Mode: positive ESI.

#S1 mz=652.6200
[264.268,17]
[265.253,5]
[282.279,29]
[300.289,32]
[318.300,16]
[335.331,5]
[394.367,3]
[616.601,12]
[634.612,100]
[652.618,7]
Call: Tentatively the lipid Cer 41:1;O3 (C41H81NO4, [M+H]+). Elutes at 62.1 min.
Assigned peaks: 652.618 = precursor; 634.612 = C41H80NO3+ loss of H2O; 616.601 = C41H78NO2+ loss of 2 H2O; 335.331 = C23H43O+; 318.300 = C18H40NO3+; 300.289 = C18H38NO2+; 282.279 = C18H36NO+; 265.253 = C18H33O+; 264.268 = C18H34N+

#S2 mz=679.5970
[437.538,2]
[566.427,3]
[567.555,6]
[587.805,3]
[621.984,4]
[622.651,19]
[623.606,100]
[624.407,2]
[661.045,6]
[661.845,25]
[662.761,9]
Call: Reads as inorganic or metal-containing ion. Elutes at 62.1 min.

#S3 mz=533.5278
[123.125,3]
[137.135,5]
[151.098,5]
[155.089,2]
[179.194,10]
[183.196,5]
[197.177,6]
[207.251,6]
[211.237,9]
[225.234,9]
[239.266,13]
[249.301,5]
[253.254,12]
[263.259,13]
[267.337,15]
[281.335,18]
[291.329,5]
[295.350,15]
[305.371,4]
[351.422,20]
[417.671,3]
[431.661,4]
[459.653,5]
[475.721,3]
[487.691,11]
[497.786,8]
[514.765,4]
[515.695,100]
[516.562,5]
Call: The ion is C36H69O2+. This scan alone may not settle the call. Some main peaks are unassigned, so the spectrum may be mixed. Elutes at 62.1 min.

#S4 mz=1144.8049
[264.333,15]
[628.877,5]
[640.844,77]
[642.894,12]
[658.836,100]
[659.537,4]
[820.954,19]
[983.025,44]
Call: Ion formula probably C62H114NO17+. This scan alone may not settle the call. Elutes at 62.0 min.

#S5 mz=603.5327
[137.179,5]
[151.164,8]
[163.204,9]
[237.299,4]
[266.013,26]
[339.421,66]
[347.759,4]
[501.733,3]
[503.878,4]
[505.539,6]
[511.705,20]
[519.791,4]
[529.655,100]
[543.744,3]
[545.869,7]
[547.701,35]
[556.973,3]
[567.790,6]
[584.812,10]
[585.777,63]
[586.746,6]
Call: The ion is C39H71O4+. This scan alone may not settle the call. Elutes at 62.0 min.

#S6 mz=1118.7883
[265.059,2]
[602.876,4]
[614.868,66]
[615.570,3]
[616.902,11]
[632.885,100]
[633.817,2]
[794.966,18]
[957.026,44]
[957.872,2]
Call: The ion is C60H112NO17+. This scan alone may not settle the call. Some main peaks are unassigned, so the spectrum may be mixed. Elutes at 62.1 min.

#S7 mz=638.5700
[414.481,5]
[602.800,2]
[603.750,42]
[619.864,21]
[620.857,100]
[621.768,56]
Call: Ion formula probably C39H76NO5+. This scan alone may not settle the call. Some main peaks are unassigned, so the spectrum may be mixed. Elutes at 62.0 min.

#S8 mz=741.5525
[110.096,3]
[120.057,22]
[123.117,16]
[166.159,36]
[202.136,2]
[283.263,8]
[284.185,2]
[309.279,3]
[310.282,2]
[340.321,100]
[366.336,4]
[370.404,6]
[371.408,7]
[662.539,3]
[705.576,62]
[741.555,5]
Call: Neutral losses: HCl to 705.576. By mass alone: 166.159 C11H20N+, 123.117 C9H15+. No confident formula. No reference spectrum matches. Elutes at 62.0 min.

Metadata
Organism or sample type: Homo sapiens
Instrument: LTQ Orbitrap Velos
Time: 48 h
Method: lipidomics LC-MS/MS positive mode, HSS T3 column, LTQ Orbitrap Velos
Treatment: mock infection
Material: primary human airway epithelial cells
Study: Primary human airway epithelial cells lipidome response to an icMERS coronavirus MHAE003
